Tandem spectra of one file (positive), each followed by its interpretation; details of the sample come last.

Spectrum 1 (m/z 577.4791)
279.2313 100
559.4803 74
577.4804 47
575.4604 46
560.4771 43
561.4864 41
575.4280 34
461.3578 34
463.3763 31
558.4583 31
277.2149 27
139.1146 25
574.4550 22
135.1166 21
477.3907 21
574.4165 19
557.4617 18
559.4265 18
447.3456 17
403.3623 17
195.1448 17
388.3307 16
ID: Tentative composition C36H65O5+. A better scan would help confirm this. It comes off at 670 s.

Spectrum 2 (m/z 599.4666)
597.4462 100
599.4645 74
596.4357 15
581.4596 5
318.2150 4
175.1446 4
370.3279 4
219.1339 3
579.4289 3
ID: Tentative composition C36H64NaO5+. Another ion of the same compound would help confirm this. It comes off at 672 s.

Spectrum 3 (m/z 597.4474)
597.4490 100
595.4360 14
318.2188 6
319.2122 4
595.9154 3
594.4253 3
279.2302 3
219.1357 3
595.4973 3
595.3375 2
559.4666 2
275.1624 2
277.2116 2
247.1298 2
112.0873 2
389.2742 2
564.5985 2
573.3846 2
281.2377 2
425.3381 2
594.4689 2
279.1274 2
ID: Tentative composition C38H61O5+. A better scan would help confirm this. It comes off at 674 s.

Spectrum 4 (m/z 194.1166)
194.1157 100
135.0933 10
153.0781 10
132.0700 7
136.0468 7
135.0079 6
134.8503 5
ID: Tentative composition C11H16NO2+. It comes off at 675 s.

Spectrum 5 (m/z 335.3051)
317.2936 100 C21H37N2+
335.3032 80 C21H39N2O+ (precursor)
318.2986 23
123.0913 10 C7H11N2+
256.2693 8
319.3006 8
149.1072 7 C9H13N2+
121.0767 7 C7H9N2+
135.0235 6
220.1812 5
299.1237 5
122.0820 5
125.1355 5
273.0992 4
276.2712 4
315.2990 4
183.0116 4
317.9222 4
134.0970 4
304.1873 4
83.0861 4
208.8715 4
ID: Tentative composition C21H39N2O+. Estimated probability 0.82. It comes off at 678 s.

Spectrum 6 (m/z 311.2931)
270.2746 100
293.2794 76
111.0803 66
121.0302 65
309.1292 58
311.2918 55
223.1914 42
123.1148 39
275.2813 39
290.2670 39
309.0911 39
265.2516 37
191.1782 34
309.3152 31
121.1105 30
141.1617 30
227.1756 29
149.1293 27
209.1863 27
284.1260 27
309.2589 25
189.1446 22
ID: Tentative composition C20H39O2+. Much of the strong signal is not assigned to this ion. It comes off at 679 s.

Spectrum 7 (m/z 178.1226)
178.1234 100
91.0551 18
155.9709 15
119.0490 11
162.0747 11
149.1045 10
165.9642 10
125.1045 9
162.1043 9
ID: Tentative composition C11H16NO+. It comes off at 679 s.

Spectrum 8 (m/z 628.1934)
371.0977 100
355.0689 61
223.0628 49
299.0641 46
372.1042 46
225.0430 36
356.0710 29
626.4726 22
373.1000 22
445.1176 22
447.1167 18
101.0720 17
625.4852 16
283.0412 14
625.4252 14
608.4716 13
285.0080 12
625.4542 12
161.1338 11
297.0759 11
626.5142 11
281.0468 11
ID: Reads as siloxane background ion. Estimated probability 0.95. It comes off at 682 s.

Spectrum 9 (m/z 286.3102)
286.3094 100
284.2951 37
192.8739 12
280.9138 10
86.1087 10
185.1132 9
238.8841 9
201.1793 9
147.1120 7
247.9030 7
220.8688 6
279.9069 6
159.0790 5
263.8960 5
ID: Tentative composition C18H40NO+. A better scan would help confirm this. It comes off at 683 s.

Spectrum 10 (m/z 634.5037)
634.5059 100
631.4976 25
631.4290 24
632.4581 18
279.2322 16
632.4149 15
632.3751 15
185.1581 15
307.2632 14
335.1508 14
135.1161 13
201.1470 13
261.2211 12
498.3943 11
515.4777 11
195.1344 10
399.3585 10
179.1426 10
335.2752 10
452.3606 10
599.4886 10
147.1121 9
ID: Tentative composition C38H68NO6+. A better scan would help confirm this. It comes off at 684 s.

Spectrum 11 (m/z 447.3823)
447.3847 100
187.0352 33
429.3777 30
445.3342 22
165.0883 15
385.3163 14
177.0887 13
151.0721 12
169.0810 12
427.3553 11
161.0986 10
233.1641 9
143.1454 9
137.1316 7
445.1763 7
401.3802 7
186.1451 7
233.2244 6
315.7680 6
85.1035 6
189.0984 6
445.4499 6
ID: Tentative composition C29H51O3+. It comes off at 685 s.

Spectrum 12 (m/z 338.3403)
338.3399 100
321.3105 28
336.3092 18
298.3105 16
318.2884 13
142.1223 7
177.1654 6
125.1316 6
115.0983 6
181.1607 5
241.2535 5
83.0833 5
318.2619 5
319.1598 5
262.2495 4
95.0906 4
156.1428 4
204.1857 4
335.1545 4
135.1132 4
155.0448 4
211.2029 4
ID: Tentative composition C22H44NO+. It comes off at 686 s.

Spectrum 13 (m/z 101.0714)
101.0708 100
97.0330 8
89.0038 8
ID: Tentative composition C4H9N2O+. A better scan would help confirm this. It comes off at 687 s.

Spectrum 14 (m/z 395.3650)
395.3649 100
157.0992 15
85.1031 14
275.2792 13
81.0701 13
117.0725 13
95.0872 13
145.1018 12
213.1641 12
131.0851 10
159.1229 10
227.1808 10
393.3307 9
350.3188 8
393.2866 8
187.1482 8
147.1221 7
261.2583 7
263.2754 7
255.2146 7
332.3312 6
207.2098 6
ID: Tentative composition C29H47+. A better scan would help confirm this. It comes off at 687 s.

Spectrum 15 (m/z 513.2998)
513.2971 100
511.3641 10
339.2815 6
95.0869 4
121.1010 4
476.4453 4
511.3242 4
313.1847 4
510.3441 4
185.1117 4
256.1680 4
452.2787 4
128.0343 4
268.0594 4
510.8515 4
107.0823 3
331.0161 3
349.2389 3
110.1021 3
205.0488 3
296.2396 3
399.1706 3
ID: Low-mass fragments fit 128.0343 C5H6NO3+, 121.1010 C9H13+. It comes off at 688 s.

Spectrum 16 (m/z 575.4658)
557.4548 100 C36H61O4+
389.3431 78 C26H45O2+
279.2303 66 C18H31O2+
575.4686 64 C36H63O5+ (precursor)
461.3614 60 C29H49O4+
559.4731 49
95.0864 44 C7H11+
573.4450 42
375.3234 23 C25H43O2+
443.3422 23
572.4628 22
558.4498 21
189.1594 20
295.2236 19
572.4019 19
213.1603 19
334.2383 19
475.3697 18
135.1157 17 C10H15+
291.2289 17
390.3488 16
484.4594 15
ID: Tentative composition C36H63O5+. Estimated probability 0.80. It comes off at 689 s.

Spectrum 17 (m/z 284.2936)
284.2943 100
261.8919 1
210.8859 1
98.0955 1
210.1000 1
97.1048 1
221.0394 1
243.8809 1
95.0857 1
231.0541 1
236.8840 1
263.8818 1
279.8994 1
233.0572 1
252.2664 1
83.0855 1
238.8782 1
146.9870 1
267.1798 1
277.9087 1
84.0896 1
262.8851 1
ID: Tentative composition C18H38NO+. It comes off at 692 s.

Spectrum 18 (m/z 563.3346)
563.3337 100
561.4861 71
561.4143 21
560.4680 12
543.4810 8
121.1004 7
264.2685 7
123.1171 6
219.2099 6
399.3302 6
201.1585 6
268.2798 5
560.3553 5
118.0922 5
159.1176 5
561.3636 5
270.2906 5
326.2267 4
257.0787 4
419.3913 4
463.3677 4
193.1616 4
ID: Low-mass fragments fit 159.1176 C12H15+, 123.1171 C9H15+. It comes off at 693 s.

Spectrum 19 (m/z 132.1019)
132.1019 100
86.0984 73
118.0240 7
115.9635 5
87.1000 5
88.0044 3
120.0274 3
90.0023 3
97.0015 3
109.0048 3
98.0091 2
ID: Ion formula C6H14NO2+; adduct and structure open. A better scan would help confirm this. It comes off at 698 s.

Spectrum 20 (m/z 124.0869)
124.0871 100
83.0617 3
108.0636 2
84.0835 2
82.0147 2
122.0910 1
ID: Ion formula C6H10N3+; adduct and structure open. It comes off at 703 s.

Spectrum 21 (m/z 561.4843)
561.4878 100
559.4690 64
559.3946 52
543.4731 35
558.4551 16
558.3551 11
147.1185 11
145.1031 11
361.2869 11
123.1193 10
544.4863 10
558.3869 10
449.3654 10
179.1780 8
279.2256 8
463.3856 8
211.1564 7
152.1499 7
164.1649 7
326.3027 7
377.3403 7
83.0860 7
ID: Tentative composition C36H65O4+. A better scan would help confirm this. It comes off at 703 s.

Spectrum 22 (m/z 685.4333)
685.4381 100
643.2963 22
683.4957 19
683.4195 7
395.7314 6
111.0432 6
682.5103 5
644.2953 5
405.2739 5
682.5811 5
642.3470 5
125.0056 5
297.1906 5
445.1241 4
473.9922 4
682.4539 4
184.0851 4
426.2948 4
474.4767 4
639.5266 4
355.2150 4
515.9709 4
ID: Ion formula C42H63NaO4P+; adduct and structure open. Another ion of the same compound would help confirm this. It comes off at 704 s.

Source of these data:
Organism or sample type: Mus musculus
MS platform: maXis
Preparation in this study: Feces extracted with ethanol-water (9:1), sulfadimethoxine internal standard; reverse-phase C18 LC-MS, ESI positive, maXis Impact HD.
Antibiotics: none
Time: 5 months
Strain: FVB
Treatment: high-fat diet
Method: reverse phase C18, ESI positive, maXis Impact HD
Health: NASH driven HCC, TGFbrko
Material: feces
Extract: ethanol-water (9:1)
Dataset: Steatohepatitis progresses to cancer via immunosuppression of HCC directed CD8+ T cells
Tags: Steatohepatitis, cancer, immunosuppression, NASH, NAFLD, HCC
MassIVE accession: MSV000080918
